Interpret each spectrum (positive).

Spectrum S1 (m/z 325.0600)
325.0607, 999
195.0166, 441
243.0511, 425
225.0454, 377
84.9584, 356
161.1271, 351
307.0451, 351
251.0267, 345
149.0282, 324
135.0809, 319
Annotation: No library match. Formula: undetermined. Precursor loses C6H8O6 to 149.0282. Observed at 5.0 min.

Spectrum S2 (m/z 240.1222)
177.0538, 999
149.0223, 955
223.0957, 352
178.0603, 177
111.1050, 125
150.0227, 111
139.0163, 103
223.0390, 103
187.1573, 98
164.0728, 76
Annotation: Tentatively Diethyl phthalate, CCOC(=O)c1ccccc1C(=O)OCC or a related isomer (C12H14O4, [M+NH4]+). Confidence 0.61. Observed at 4.8 min.
Ranked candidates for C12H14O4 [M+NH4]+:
Diethyl phthalate, CCOC(=O)c1ccccc1C(=O)OCC, p=0.45
3,3-diethoxy-2-benzofuran-1-one, CCOC1(OCC)OC(=O)c2ccccc21, p=0.08
diethyl benzene-1,3-dicarboxylate, CCOC(=O)c1cccc(C(=O)OCC)c1, p=0.04
something else, p=0.43
Peaks:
223.0957 C12H15O4+ (loss of NH3)
177.0538 C10H9O3+ (loss of C2H9NO)

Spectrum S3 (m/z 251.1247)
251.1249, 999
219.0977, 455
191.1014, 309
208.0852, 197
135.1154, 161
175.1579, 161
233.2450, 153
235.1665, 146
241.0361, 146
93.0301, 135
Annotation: Best ion formula, uncertain: C12H20NaO4+. This ion alone may not settle the call. Observed at 4.5 min.

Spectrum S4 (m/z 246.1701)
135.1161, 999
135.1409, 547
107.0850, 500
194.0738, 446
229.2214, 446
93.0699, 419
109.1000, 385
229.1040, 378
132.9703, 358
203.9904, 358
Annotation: Best ion formula, uncertain: C12H24NO4+. Some main peaks are unassigned, so the spectrum may be mixed. Observed at 4.6 min.

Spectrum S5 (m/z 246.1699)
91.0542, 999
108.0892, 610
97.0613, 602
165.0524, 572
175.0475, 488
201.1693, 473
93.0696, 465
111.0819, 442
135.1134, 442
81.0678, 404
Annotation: Best ion formula, uncertain: C12H24NO4+. Some main peaks are unassigned, so the spectrum may be mixed. Observed at 4.6 min.

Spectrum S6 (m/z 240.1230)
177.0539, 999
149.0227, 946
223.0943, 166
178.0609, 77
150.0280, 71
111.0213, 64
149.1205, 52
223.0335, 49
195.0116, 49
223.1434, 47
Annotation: Tentatively Diethyl phthalate, CCOC(=O)c1ccccc1C(=O)OCC or a related isomer (C12H14O4, [M+NH4]+). Confidence 0.61. Observed at 4.9 min.
Ranked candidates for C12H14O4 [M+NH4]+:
Diethyl phthalate, CCOC(=O)c1ccccc1C(=O)OCC, p=0.45
3,3-diethoxy-2-benzofuran-1-one, CCOC1(OCC)OC(=O)c2ccccc21, p=0.08
diethyl benzene-1,3-dicarboxylate, CCOC(=O)c1cccc(C(=O)OCC)c1, p=0.04
something else, p=0.43
Peaks:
223.0943 C12H15O4+ (loss of NH3)
177.0539 C10H9O3+ (loss of C2H9NO)

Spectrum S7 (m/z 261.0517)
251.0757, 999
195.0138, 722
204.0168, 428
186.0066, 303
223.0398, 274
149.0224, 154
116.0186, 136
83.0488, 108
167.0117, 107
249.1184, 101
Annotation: Best ion formula, uncertain: C12H14KO4+. This ion alone may not settle the call. Some main peaks are unassigned, so the spectrum may be mixed. Observed at 4.9 min.

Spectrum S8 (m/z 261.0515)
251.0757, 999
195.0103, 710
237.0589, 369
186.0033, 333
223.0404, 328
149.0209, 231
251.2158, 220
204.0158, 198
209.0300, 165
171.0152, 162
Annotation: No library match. Formula: undetermined. Observed at 5.1 min.

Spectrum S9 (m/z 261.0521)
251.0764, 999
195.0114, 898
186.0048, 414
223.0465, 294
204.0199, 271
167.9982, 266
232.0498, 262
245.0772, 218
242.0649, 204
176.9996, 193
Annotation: Ion formula C12H14KO4+; adduct and structure open. This ion alone may not settle the call. Some main peaks are unassigned, so the spectrum may be mixed. Observed at 4.9 min.

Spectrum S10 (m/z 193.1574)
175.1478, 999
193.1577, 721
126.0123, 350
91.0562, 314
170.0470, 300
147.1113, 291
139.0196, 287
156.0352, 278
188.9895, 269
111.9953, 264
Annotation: Best ion formula, uncertain: C13H21O+. This scan alone may not settle the call. Some main peaks are unassigned, so the spectrum may be mixed. Observed at 5.0 min.

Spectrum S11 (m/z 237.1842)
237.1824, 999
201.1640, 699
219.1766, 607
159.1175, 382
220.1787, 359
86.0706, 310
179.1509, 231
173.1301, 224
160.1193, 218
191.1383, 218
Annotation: Best ion formula, uncertain: C15H25O2+. Some main peaks are unassigned, so the spectrum may be mixed. Observed at 5.0 min.

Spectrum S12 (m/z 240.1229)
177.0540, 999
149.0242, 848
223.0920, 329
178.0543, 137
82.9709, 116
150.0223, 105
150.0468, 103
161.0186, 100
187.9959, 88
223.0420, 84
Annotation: Tentatively Diethyl phthalate, CCOC(=O)c1ccccc1C(=O)OCC or a related isomer (C12H14O4, [M+NH4]+). Some main peaks are unassigned, so the spectrum may be mixed. Observed at 4.9 min.

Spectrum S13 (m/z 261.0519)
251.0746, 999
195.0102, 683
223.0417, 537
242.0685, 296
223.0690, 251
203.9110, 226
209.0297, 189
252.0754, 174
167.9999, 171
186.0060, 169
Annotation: Ion formula C12H14KO4+; adduct and structure open. This ion alone may not settle the call. Some main peaks are unassigned, so the spectrum may be mixed. Observed at 4.8 min.

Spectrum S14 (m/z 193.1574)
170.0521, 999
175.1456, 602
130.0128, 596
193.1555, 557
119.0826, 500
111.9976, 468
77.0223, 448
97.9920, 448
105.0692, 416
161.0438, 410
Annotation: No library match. Formula: undetermined. Precursor loses H2O to 175.1456. Observed at 5.0 min.

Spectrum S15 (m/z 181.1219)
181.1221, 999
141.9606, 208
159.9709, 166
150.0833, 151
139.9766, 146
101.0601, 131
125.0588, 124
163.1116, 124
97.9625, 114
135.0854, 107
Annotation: Best ion formula, uncertain: C11H17O2+. The call may need more than this one scan. Observed at 4.6 min.

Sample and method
Source given for the study: Homo sapiens
Acquired on: maXis
Material: personal beauty product
Method: UPLC-Q-TOF maXis positive mode
Data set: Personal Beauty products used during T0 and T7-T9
